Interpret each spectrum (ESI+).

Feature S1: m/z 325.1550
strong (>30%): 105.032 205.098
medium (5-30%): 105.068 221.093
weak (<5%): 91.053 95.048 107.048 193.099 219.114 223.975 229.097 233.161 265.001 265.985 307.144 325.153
Best ion formula, uncertain: C19H21N2O3+. A better scan would help confirm this. RT 564 s.

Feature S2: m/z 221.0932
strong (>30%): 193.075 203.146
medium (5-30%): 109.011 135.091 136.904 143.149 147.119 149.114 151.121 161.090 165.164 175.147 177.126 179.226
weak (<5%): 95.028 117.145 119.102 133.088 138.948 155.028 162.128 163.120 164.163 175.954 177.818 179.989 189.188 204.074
Low-mass fragments fit 135.091 C8H11N2+. RT 585 s.

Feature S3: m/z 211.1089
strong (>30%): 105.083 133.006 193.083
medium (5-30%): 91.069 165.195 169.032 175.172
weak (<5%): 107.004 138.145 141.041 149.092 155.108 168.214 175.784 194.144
Best ion formula, uncertain: C8H20O4P+. A better scan would help confirm this. Much of the strong signal is not assigned to this ion. RT 625 s.

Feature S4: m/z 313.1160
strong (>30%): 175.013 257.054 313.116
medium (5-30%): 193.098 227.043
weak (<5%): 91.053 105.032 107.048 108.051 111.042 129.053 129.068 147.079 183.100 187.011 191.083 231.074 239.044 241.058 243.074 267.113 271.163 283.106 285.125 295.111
Neutral losses: C4H8 to 257.054. Formula candidates: C15H18N2NaO4+ (score 0.15, explains 78%). RT 635 s.

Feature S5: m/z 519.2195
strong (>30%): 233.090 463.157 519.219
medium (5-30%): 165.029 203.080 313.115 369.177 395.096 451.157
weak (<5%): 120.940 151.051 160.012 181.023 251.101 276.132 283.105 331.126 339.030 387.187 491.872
Neutral losses: C4H8 to 463.157, C5H8 to 451.157. RT 669 s.

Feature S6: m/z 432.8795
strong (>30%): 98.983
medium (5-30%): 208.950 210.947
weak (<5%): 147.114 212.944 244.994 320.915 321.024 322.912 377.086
Likely inorganic or metal-containing ion. RT 680 s.

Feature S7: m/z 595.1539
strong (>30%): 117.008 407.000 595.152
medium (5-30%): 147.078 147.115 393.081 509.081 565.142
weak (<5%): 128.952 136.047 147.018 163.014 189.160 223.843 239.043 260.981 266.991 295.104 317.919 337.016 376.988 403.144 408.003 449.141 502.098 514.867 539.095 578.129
Formula candidates: C27H28N2NaO12+ (score 0.10, explains 96%). RT 686 s.

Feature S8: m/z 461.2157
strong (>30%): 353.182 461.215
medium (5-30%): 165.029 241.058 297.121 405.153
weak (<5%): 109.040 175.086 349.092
Neutral losses: C4H8 to 405.153. RT 694 s.

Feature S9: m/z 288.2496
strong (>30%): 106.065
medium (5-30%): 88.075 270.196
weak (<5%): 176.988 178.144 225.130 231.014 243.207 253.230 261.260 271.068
Low-mass fragments fit 88.075 C4H10NO+. RT 712 s.

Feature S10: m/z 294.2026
strong (>30%): 203.103 221.114 294.206
medium (5-30%): 161.094 227.922 229.920 253.921
weak (<5%): 121.103 134.967 134.986 170.114 175.110 180.804 188.102 206.814 211.906 237.917 239.915 282.859 290.087
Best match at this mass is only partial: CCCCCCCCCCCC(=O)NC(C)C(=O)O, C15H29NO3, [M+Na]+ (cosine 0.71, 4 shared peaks). RT 732 s.

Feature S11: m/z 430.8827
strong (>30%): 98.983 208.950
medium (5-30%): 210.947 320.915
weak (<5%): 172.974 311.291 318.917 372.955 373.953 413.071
Likely inorganic or metal-containing ion. RT 751 s.

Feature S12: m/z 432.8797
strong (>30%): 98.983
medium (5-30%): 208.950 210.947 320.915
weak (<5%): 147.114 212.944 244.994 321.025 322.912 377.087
Likely inorganic or metal-containing ion. RT 756 s.

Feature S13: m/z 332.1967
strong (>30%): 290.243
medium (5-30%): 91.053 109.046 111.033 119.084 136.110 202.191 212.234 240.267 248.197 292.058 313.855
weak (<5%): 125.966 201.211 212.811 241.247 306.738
Best ion formula, uncertain: C18H26N3O3+. This spectrum alone may not be enough to confirm it. RT 911 s.

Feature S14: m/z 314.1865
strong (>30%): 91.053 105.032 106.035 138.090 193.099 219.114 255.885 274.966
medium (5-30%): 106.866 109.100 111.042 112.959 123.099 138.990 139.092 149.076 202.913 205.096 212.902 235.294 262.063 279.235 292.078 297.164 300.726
Best ion formula, uncertain: C18H24N3O2+. RT 913 s.

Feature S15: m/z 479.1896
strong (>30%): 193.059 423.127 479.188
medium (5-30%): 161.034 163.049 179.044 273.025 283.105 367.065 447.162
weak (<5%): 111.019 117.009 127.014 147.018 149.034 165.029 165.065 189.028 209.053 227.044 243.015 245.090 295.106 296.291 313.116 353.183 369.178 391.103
Neutral losses: CH4O to 447.162, C4H8 to 423.127. RT 933 s.

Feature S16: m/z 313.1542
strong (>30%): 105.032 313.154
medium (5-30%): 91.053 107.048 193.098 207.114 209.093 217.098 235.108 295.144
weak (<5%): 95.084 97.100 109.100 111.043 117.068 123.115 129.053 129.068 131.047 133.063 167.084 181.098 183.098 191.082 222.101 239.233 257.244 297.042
Best ion formula, uncertain: C18H21N2O3+. This spectrum alone may not be enough to confirm it. RT 935 s.

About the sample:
Sample origin: Homo sapiens
Instrument: LTQ Orbitrap Velos
Sample: extract: MPLEx chloroform/methanol, organic phase (lipids); method: lipidomics LC-MS/MS, positive mode, C18 column, LTQ Orbitrap Velos; strain: Calu-3; time: 36 h; material: cultured lung cells, lipid extract; treatment: pandemic H1N1 influenza virus (Cal04)
Study: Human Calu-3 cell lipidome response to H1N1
Keywords: omics, lipidomics, H7N9
